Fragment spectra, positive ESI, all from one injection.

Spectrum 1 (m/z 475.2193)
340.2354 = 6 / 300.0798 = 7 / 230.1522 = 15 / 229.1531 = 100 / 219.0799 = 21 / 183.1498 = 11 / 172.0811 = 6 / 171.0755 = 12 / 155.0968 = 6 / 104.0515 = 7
Ion C20H35N4O7S+, likely [M+H]+ of C20H34N4O7S; structure open. This scan alone may not settle the call. Eluted at 145 s.

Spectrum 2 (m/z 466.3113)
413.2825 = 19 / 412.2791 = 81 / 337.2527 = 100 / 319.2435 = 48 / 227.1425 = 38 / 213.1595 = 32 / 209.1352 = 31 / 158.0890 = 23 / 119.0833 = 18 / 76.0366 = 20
Best ion formula, uncertain: C26H44NO6+. Eluted at 214 s.

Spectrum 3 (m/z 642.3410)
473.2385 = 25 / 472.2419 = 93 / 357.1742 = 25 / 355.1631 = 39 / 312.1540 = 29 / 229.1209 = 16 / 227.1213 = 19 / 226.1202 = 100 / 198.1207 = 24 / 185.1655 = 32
Best ion formula, uncertain: C28H48N7O10+. This scan alone may not settle the call. Eluted at 140 s.

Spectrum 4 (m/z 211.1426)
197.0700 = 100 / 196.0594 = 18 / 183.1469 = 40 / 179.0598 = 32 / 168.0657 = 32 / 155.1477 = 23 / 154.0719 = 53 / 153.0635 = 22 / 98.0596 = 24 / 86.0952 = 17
Best ion formula, uncertain: C11H19N2O2+. This scan alone may not settle the call. Much of the strong signal is not assigned to this ion. Eluted at 134 s.

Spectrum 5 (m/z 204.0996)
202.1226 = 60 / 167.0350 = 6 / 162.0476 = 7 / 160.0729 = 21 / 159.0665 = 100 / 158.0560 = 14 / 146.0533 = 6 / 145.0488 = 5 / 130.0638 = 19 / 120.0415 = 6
Ion C12H14NO2+, likely [M+H]+ of C12H13NO2; structure open. Eluted at 166 s.

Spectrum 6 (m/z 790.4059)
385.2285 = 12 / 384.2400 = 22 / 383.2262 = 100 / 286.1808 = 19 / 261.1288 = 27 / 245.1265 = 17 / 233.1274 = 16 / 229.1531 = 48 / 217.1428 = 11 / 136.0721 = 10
[M+H]+ of C41H55N7O9; probably CCC(C)C(NC(=O)C1CCCN1C(=O)CNC(=O)C1CCCN1C(=O)C(Cc1ccccc1)NC(=O)C1CCCN1C(=O)C(N)Cc1ccc(O)cc1)C(=O)O or a near isomer. Eluted at 174 s.
Possible structures for C41H55N7O9 [M+H]+ (probability): CCC(C)C(NC(=O)C1CCCN1C(=O)CNC(=O)C1CCCN1C(=O)C(Cc1ccccc1)NC(=O)C1CCCN1C(=O)C(N)Cc1ccc(O)cc1)C(=O)O 71% | none of these 29%

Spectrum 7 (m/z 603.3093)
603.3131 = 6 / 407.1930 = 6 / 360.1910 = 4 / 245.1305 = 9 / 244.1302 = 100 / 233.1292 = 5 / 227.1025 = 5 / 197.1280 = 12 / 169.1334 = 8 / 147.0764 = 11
[M+H]+ of C29H42N6O8; probably CC(C)C(N)C(=O)N1CCCC1C(=O)NC(Cc1ccc(O)cc1)C(=O)N1CCCC1C(=O)NC(CCC(N)=O)C(=O)O or a near isomer. Likely class: Polypeptides. Eluted at 123 s.
Possible structures for C29H42N6O8 [M+H]+ (probability): CC(C)C(N)C(=O)N1CCCC1C(=O)NC(Cc1ccc(O)cc1)C(=O)N1CCCC1C(=O)NC(CCC(N)=O)C(=O)O 78% | none of these 22%

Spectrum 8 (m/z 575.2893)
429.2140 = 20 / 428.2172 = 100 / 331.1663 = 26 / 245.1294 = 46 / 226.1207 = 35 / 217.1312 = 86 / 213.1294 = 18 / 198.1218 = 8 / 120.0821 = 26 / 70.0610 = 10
Tentatively NC(=O)CCC(NC(=O)C1CCCN1C(=O)C1CCCN1C(=O)C(N)Cc1ccccc1)C(=O)NC(CO)C(=O)O or a related isomer (C27H38N6O8, [M+H]+). This scan alone may not settle the call. Eluted at 132 s.
Possible structures for C27H38N6O8 [M+H]+ (probability): NC(=O)CCC(NC(=O)C1CCCN1C(=O)C1CCCN1C(=O)C(N)Cc1ccccc1)C(=O)NC(CO)C(=O)O 55% | none of these 45%

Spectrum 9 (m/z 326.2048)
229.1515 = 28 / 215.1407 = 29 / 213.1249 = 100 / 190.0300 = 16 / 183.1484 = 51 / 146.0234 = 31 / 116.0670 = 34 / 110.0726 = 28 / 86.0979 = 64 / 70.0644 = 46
Best ion formula, uncertain: C16H28N3O4+. Eluted at 121 s.
Possible structures for C16H27N3O4 [M+H]+ (probability): Ile-Pro-Pro, CCC(C)C(N)C(=O)N1CCCC1C(=O)N1CCCC1C(=O)O 31% | Leu-Pro-Pro, CC(C)CC(N)C(=O)N1CCCC1C(=O)N1CCCC1C(=O)O 18% | none of these 51%

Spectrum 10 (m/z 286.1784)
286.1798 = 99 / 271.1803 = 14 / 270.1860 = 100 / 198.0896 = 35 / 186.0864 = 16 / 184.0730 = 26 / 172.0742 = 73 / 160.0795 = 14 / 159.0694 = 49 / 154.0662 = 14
Ion C18H24NO2+, likely [M+H]+ of C18H23NO2; structure open. Eluted at 214 s.
Possible structures for C18H23NO2 [M+H]+ (probability): CCCCCC=CCc1c(C)c(O)c2ccccc2[n+]1[O-] 22% | none of these 78%

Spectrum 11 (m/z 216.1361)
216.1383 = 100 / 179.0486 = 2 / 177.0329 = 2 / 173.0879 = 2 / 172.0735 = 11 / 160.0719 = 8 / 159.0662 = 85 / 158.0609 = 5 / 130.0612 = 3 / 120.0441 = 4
[M+H]+ of C14H17NO; best candidate, uncertain: Pseudane V, CCCCCc1cc(=O)c2ccccc2[nH]1. Likely class: Quinolines and derivatives. Eluted at 192 s.
Possible structures for C14H17NO [M+H]+ (probability): Pseudane V, CCCCCc1cc(=O)c2ccccc2[nH]1 54% | 2-isopentylquinoline-4-one, CC(C)CCc1cc(=O)c2ccccc2[nH]1 10% | none of these 36%

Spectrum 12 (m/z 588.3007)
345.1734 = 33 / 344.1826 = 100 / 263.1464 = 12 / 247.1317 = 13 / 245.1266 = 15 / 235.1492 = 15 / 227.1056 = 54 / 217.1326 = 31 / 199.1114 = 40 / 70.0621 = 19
Ion C29H42N5O8+, likely [M+H]+ of C29H41N5O8; structure open. This scan alone may not settle the call. Eluted at 157 s.

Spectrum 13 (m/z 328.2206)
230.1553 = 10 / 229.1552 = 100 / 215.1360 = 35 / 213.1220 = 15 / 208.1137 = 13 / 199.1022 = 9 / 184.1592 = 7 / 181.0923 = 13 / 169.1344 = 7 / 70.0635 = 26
Ion C16H30N3O4+, likely [M+H]+ of C16H29N3O4; structure open. Eluted at 126 s.
Possible structures for C16H29N3O4 [M+H]+ (probability): Diprotin B, CC(C)CC(NC(=O)C1CCCN1C(=O)C(N)C(C)C)C(=O)O 21% | CCC(C)C(NC(=O)C1CCCN1C(=O)C(N)C(C)C)C(=O)O 19% | Ile-Pro-Val, CCC(C)C(N)C(=O)N1CCCC1C(=O)NC(C(=O)O)C(C)C 6% | none of these 54%

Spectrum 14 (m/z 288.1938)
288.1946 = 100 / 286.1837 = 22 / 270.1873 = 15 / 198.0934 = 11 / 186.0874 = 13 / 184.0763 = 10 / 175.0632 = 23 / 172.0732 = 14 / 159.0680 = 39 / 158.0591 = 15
Composition C18H26NO2+; not identified further. Eluted at 228 s.

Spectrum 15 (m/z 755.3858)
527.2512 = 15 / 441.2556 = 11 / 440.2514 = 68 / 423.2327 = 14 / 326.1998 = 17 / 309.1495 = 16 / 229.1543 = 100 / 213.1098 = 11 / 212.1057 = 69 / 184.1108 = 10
Ion C33H55N8O12+, likely [M+H]+ of C33H54N8O12; structure open. Eluted at 149 s.

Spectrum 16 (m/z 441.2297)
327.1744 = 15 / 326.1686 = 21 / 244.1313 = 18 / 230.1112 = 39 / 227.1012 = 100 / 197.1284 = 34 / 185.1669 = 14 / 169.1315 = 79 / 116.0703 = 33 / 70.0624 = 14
Best ion formula, uncertain: C26H33O6+. This spectrum alone may not be enough to confirm it. Much of the strong signal is not assigned to this ion. Eluted at 109 s.

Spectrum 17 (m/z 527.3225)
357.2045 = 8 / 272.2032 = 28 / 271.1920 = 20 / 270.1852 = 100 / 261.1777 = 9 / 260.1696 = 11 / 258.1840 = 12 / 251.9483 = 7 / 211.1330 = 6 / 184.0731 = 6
Tentatively Rha-C10-C10, CCCCCCCC(CC(=O)O)OC(=O)CC(CCCCCCC)OC1OC(C)C(O)C(O)C1O or a related isomer (C26H48O9, [M+Na]+). This scan alone may not settle the call. Eluted at 252 s.
Possible structures for C26H48O9 [M+Na]+ (probability): Rha-C10-C10, CCCCCCCC(CC(=O)O)OC(=O)CC(CCCCCCC)OC1OC(C)C(O)C(O)C1O 54% | none of these 46%

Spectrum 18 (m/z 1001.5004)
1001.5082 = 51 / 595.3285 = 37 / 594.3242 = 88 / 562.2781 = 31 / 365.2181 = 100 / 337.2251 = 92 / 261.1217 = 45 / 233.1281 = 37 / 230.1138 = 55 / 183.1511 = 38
Best ion formula, uncertain: C50H69N10O12+. Eluted at 168 s.
Possible structures for C50H68N10O12 [M+H]+ (probability): CCC(C)C(NC(=O)C1CCCN1C(=O)CNC(=O)C1CCCN1C(=O)C(Cc1ccccc1)NC(=O)C1CCCN1C(=O)C(N)Cc1ccc(O)cc1)C(=O)N1CCCC1C(=O)NC(CC(N)=O)C(=O)O 21% | none of these 79%

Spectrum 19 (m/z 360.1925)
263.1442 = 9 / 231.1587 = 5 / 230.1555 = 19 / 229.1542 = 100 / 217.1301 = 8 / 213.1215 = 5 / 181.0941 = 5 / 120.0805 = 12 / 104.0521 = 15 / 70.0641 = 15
Ion C16H30N3O4S+, likely [M+H]+ of C16H29N3O4S; structure open. Eluted at 134 s.
Possible structures for C16H29N3O4S [M+H]+ (probability): Met-Pro-Ile, CCC(C)C(NC(=O)C1CCCN1C(=O)C(N)CCSC)C(=O)O 26% | Met-Pro-Leu, CSCCC(N)C(=O)N1CCCC1C(=O)NC(CC(C)C)C(=O)O 21% | none of these 53%

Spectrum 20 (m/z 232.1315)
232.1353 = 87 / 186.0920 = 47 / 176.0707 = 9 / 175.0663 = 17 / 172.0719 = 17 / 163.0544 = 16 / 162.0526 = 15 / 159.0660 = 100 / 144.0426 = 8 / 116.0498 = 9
[M+H]+ of C14H17NO2; best candidate, uncertain: 1-hydroxy-2-pentylquinolin-4-one, CCCCCc1cc(=O)c2ccccc2n1O. Eluted at 201 s.
Possible structures for C14H17NO2 [M+H]+ (probability): 1-hydroxy-2-pentylquinolin-4-one, CCCCCc1cc(=O)c2ccccc2n1O 56% | none of these 44%

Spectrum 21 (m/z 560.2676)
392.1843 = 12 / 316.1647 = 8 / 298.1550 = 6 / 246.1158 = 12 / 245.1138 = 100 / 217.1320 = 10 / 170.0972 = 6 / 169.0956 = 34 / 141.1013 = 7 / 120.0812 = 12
[M+H]+ of C27H37N5O8; probably CC(N)C(=O)N1CCCC1C(=O)NC(Cc1ccccc1)C(=O)N1CCCC1C(=O)NC(CCC(=O)O)C(=O)O or a near isomer. Likely class: Polypeptides. Eluted at 136 s.
Possible structures for C27H37N5O8 [M+H]+ (probability): CC(N)C(=O)N1CCCC1C(=O)NC(Cc1ccccc1)C(=O)N1CCCC1C(=O)NC(CCC(=O)O)C(=O)O 77% | none of these 23%

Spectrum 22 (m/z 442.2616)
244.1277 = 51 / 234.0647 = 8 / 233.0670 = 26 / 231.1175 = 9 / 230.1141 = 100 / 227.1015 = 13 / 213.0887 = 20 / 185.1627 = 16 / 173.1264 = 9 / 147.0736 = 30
Ion C20H36N5O6+, likely [M+H]+ of C20H35N5O6; structure open. Eluted at 105 s.
Possible structures for C20H35N5O6 [M+H]+ (probability): CCC(C)C(N)C(=O)NC(C(=O)N1CCCC1C(=O)NC(CC(N)=O)C(=O)O)C(C)C (in silico) 10% | CC(C)CC(N)C(=O)NC(C(=O)N1CCCC1C(=O)NC(CC(N)=O)C(=O)O)C(C)C (in silico) 5% | none of these 85%

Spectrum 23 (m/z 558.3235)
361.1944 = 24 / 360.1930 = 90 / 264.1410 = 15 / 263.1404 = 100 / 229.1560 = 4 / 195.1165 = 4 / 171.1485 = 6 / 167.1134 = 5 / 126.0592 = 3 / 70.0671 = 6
[M+H]+ of C29H43N5O6; probably CC(C)C(N)C(=O)NC(C(=O)N1CCCC1C(=O)N1CCCC1C(=O)NC(Cc1ccccc1)C(=O)O)C(C)C or a near isomer. Eluted at 161 s.
Possible structures for C29H43N5O6 [M+H]+ (probability): CC(C)C(N)C(=O)NC(C(=O)N1CCCC1C(=O)N1CCCC1C(=O)NC(Cc1ccccc1)C(=O)O)C(C)C 78% | none of these 22%

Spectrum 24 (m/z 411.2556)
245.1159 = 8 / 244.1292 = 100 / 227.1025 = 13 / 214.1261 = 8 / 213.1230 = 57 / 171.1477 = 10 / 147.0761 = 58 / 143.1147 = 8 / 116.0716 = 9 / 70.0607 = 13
Ion C20H35N4O5+, likely [M+H]+ of C20H34N4O5; structure open. Eluted at 112 s.
Possible structures for C20H34N4O5 [M+H]+ (probability): CC(C)C(N)C(=O)NC(C(=O)N1CCCC1C(=O)N1CCCC1C(=O)O)C(C)C 16% | none of these 84%

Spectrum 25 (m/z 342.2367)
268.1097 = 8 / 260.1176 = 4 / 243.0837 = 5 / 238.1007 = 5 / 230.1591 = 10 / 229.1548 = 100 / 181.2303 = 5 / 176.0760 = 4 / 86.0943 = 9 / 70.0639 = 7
Tentatively diprotin A, CCC(C)C(N)C(=O)N1CCCC1C(=O)NC(C(=O)O)C(C)CC or a related isomer (C17H31N3O4, [M+H]+). Eluted at 140 s.
Possible structures for C17H31N3O4 [M+H]+ (probability): diprotin A, CCC(C)C(N)C(=O)N1CCCC1C(=O)NC(C(=O)O)C(C)CC 32% | Ile-Pro-Leu, CCC(C)C(N)C(=O)N1CCCC1C(=O)NC(CC(C)C)C(=O)O 5% | CCC(C)C(N)C(=O)N1CCC(C(=O)NC(C(=O)O)C(C)C)CC1 4% | none of these 59%

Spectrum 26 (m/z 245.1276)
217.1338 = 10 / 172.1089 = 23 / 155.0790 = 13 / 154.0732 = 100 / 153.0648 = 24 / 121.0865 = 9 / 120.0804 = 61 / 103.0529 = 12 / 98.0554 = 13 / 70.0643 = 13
[M+H]+ of C14H16N2O2; probably cyclo(L-Phe-D-Pro), O=C1NC(Cc2ccccc2)C(=O)N2CCCC12 or a near isomer. Likely class: Carboxylic acids and derivatives. Eluted at 151 s.
Possible structures for C14H16N2O2 [M+H]+ (probability): cyclo(L-Phe-D-Pro), O=C1NC(Cc2ccccc2)C(=O)N2CCCC12 81% | none of these 19%

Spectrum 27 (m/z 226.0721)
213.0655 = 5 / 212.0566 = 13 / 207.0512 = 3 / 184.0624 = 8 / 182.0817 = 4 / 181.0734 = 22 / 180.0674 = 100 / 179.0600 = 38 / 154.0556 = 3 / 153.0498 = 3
[M+H]+ of C13H8N2O2; best candidate, uncertain: phenazine-1-carboxylic acid, O=C(O)c1cccc2nc3ccccc3nc12. The selected precursor is its M+1 isotope peak. Eluted at 224 s.

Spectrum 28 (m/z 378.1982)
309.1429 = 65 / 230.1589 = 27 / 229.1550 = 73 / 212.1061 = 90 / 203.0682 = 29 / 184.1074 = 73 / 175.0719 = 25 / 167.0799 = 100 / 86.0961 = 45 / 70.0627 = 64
Probably not a sample metabolite as such: magnesium adduct ion, MgC18H30N2O5+. Eluted at 151 s.

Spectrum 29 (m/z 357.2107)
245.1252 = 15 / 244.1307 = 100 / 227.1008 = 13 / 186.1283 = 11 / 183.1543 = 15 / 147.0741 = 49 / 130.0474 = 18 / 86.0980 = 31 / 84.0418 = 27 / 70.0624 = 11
Ion C16H29N4O5+, likely [M+H]+ of C16H28N4O5; structure open. This scan alone may not settle the call. Eluted at 60 s.
Possible structures for C16H28N4O5 [M+H]+ (probability): Ile-Pro-Gln, CCC(C)C(N)C(=O)N1CCCC1C(=O)NC(CCC(N)=O)C(=O)O 9% | Leu-Pro-Gln, CC(C)CC(N)C(=O)N1CCCC1C(=O)NC(CCC(N)=O)C(=O)O 6% | none of these 85%

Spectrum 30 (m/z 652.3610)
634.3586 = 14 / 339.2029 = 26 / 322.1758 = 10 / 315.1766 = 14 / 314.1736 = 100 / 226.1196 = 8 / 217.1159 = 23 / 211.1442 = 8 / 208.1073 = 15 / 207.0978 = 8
Ion C30H50N7O9+, likely [M+H]+ of C30H49N7O9; structure open. Likely class: Polypeptides. Eluted at 126 s.
Possible structures for C30H49N7O9 [M+H]+ (probability): CC(C)CC(NC(=O)C1CCCN1C(=O)C(N)CCC(N)=O)C(=O)N1CCCC1C(=O)N1CCCC1C(=O)NC(C(=O)O)C(C)O (in silico) 13% | none of these 87%

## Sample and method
Organism or sample type: Pseudomonas aeruginosa
Acquired on: microTOF LC
Preparation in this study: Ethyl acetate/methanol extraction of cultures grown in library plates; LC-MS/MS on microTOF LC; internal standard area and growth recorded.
Strain: PA14
Genotype: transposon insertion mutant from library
Extract: ethyl acetate/methanol
Project: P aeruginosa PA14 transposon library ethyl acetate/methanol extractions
